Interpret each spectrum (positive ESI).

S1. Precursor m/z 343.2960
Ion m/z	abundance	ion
80.9499	2.40
131.0336	5.65
176.0296	3.37
176.0646	4.09
183.1783	8.29
184.0615	2.76
187.0745	2.64
208.9750	3.49
216.9766	3.73
221.2647	2.76
222.8798	3.37
240.1759	2.88
240.2336	100.00	C15H30NO+
241.2337	15.26
242.2419	5.29
259.0615	2.88
279.9942	2.16
289.9159	2.40
301.0384	2.16
303.9253	2.16
323.1698	2.16
325.1907	3.24
325.2559	2.28
339.0056	3.97
341.2702	2.40
343.2932	20.68	C19H39N2O3+ (precursor)
ID: Best ion formula, uncertain: C19H39N2O3+. A better scan would help confirm this. (p = 0.86). Retention 409 s.

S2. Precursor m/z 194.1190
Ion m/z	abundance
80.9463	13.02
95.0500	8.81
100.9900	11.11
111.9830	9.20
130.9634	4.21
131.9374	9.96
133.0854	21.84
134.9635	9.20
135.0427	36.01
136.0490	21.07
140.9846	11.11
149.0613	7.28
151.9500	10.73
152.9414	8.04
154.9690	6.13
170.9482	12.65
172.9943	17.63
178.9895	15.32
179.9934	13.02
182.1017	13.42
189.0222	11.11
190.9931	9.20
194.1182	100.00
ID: Ion formula C11H16NO2+; adduct and structure open. A better scan would help confirm this. Some main peaks are unassigned, so the spectrum may be mixed. Retention 453 s.

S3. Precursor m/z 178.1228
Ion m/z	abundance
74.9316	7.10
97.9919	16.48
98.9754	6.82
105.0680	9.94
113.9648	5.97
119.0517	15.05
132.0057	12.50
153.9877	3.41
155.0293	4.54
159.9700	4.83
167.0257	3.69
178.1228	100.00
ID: Best ion formula, uncertain: C11H16NO+. Retention 378 s.

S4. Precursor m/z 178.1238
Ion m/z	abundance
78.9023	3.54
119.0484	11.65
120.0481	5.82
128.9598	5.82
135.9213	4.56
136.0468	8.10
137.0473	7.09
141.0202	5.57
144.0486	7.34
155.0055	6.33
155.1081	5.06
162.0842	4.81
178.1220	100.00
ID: Best ion formula, uncertain: C11H16NO+. A better scan would help confirm this. Retention 398 s.

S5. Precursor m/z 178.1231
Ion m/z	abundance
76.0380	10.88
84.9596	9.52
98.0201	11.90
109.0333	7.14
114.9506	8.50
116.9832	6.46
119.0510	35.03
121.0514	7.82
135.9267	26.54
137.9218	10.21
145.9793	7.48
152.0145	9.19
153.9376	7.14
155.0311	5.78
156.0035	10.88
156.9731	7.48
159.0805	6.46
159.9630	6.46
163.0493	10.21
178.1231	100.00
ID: Ion formula C11H16NO+; adduct and structure open. A better scan would help confirm this. Some main peaks are unassigned, so the spectrum may be mixed. Retention 480 s.

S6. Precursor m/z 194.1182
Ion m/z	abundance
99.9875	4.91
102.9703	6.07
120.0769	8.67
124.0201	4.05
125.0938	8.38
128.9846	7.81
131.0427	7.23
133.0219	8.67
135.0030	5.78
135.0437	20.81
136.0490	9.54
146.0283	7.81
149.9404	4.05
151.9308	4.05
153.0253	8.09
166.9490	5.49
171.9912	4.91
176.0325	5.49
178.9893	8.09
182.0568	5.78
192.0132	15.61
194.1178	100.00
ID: Best ion formula, uncertain: C11H16NO2+. A better scan would help confirm this. Retention 378 s.

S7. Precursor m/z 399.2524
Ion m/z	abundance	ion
85.0311	14.58
98.9881	3.79
101.0977	7.78
102.0996	2.82
109.8516	3.89
125.0045	6.32
143.0127	4.86
166.0767	3.99
168.0095	2.72
199.0476	4.08
199.0733	21.00
200.8795	2.72
225.0886	2.72	C8H18O5P+
280.3394	3.99
281.9108	3.40
299.1629	53.08	C12H28O6P+
300.1674	7.78
341.2337	2.82
343.2796	3.21
345.0664	3.40
353.3242	3.31
370.2099	3.40
370.2445	3.31
371.1792	3.79
371.7433	3.31
374.0956	3.59
389.7559	3.59
399.2507	100.00	C18H40O7P+ (precursor)
ID: Tentatively Tri(butoxyethyl)phosphate, CCCCOCCOP(=O)(OCCOCCCC)OCCOCCCC (C18H39O7P, [M+H]+). (p = 0.56). Retention 528 s.
Ranked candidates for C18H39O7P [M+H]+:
0.68 Tri(butoxyethyl)phosphate, CCCCOCCOP(=O)(OCCOCCCC)OCCOCCCC
0.07 tris[1-(2-methylpropoxy)ethyl] phosphate, CC(C)COC(C)OP(=O)(OC(C)OCC(C)C)OC(C)OCC(C)C
0.03 tris(1-propoxypropyl) phosphate, CCCOC(CC)OP(=O)(OC(CC)OCCC)OC(CC)OCCC
0.22 none of these

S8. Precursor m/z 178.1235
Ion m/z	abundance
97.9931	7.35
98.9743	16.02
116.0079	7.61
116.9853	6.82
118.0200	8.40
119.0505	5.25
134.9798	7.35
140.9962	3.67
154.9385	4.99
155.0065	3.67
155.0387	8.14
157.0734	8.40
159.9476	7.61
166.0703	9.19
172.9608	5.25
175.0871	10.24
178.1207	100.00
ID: Best ion formula, uncertain: C11H16NO+. A better scan would help confirm this. Retention 409 s.

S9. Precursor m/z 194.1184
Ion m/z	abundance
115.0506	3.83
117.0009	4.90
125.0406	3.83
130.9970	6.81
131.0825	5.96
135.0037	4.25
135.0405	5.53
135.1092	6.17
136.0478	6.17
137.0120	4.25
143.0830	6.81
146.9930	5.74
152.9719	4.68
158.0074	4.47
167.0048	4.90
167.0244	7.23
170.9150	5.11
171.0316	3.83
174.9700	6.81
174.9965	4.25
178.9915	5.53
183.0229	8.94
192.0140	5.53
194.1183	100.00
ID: Best ion formula, uncertain: C11H16NO2+. A better scan would help confirm this. Retention 340 s.

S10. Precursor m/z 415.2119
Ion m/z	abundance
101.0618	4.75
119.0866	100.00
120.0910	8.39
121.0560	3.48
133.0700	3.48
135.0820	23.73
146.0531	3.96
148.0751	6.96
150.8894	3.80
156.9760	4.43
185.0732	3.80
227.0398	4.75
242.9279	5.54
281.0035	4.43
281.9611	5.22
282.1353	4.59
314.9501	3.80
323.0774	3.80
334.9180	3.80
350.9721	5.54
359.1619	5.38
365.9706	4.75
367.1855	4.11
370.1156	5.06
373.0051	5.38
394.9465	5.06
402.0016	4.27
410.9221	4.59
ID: C24H31O6+; most likely C24H30O6 as [M+H]+. No structure assigned. Retention 452 s.

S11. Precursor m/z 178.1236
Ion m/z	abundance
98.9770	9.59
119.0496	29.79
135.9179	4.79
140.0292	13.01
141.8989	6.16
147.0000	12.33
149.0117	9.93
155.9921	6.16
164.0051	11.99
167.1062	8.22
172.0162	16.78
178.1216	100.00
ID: Ion formula C11H16NO+; adduct and structure open. A better scan would help confirm this. Retention 360 s.

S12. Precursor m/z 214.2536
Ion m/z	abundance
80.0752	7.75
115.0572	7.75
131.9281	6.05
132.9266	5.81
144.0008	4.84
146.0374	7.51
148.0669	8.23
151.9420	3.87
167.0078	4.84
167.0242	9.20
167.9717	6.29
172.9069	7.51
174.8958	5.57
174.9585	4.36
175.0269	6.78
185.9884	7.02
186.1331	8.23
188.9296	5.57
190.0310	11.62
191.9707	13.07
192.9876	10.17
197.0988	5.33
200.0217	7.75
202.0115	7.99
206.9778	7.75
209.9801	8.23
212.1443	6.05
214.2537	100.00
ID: Best ion formula, uncertain: C14H32N+. A better scan would help confirm this. Retention 465 s.

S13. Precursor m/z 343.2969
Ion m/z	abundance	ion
118.0863	7.04	C5H12NO2+
145.1012	5.69	C11H13+
158.8149	3.79
183.1773	6.51
202.1414	8.94
209.0370	3.25
210.9633	4.88
221.0082	8.67
240.2315	100.00	C15H30NO+
247.9572	5.15
247.9980	7.32
253.1049	7.59
264.0776	6.23
274.1003	4.34
274.9933	7.59
276.0065	6.51
281.9438	5.15
284.1212	5.42
288.8508	8.67
301.9940	4.06
310.0456	7.59
312.0724	6.23
322.8997	8.13
341.2672	10.84
341.3349	5.42
343.2957	22.50	C19H39N2O3+ (precursor)
ID: Best ion formula, uncertain: C19H39N2O3+. (p = 0.88). Retention 410 s.

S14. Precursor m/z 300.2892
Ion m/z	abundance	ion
79.0524	3.81
81.0707	4.41	C6H9+
111.1188	4.72
136.9299	3.96
172.1010	5.18
186.9187	5.18
197.0121	4.72
211.2084	4.41
216.1258	5.18
216.8953	5.78
220.9656	4.41
229.9801	5.48
235.8946	4.11
252.2673	7.61	C17H34N+
256.7109	4.57
258.9131	4.11
258.9402	5.02
264.2706	15.53
276.2722	4.41
276.9424	14.16
281.1560	10.81
282.2371	7.00
282.2793	100.00	C18H36NO+
283.0405	4.11
283.2828	13.24
285.2774	4.26
298.1485	3.96
300.2914	15.98	C18H38NO2+ (precursor)
ID: C18H38NO2+; most likely C18H37NO2 as [M+H]+. No structure assigned. (p = 0.81). Retention 475 s.

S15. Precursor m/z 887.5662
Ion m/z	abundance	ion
113.0572	5.47
119.0849	9.85	C9H11+
121.1043	7.12
131.0845	8.58	C10H11+
175.1127	5.84	C12H15O+
240.1363	5.29
249.1672	5.29	C12H25O5+
261.0436	6.20
267.2647	5.47
283.0272	15.52
329.1898	6.57	C24H25O+
331.0653	6.57
339.2873	6.93	C21H39O3+
341.3140	17.70
342.3053	5.47
440.0697	6.38
463.3799	6.20	C29H51O4+
517.5164	7.12
563.5079	11.68
564.5021	6.93
627.5357	100.00	C41H71O4+
628.4013	7.12
628.5377	52.73
629.5519	7.85	C41H73O4+
630.5535	6.02
631.5662	12.41	C41H75O4+
806.8714	5.47
846.0522	8.21
ID: Probably PI 38:4, C47H83O13P, as [M+H]+. (p = 0.77). Retention 517 s.

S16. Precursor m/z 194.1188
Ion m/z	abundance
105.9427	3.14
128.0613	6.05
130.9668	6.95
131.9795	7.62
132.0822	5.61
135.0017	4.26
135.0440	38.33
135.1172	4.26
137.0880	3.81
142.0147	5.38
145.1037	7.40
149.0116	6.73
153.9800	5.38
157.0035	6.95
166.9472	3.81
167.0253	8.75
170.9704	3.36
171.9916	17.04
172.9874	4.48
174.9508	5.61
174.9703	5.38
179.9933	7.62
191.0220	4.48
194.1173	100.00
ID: Best ion formula, uncertain: C11H16NO2+. A better scan would help confirm this. Retention 342 s.

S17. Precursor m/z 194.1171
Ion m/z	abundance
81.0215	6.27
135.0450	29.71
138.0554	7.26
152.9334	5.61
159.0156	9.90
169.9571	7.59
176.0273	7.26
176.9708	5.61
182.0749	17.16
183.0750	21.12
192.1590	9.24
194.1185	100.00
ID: C11H16NO2+; most likely C11H15NO2 as [M+H]+. No structure assigned. Retention 348 s.

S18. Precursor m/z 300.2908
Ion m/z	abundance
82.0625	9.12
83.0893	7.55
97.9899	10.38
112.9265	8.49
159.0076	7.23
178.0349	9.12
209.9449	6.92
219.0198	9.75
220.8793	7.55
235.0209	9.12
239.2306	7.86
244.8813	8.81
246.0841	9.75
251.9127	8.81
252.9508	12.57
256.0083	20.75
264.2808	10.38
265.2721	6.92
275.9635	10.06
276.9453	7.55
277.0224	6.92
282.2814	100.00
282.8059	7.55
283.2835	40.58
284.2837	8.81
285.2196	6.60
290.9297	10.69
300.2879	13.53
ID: Ion formula C18H38NO2+; adduct and structure open. Retention 474 s.

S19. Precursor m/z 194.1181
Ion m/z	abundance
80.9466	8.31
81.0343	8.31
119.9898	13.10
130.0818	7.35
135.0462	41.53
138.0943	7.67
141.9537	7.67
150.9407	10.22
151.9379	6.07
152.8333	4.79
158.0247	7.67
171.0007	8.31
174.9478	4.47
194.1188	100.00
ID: Ion formula C11H16NO2+; adduct and structure open. A better scan would help confirm this. Retention 457 s.

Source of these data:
Acquired on: maXis
Study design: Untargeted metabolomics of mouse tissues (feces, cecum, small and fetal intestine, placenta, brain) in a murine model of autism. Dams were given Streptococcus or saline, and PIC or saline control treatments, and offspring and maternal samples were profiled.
Run type: pooled QC
Data set: CalTech murine model autism study
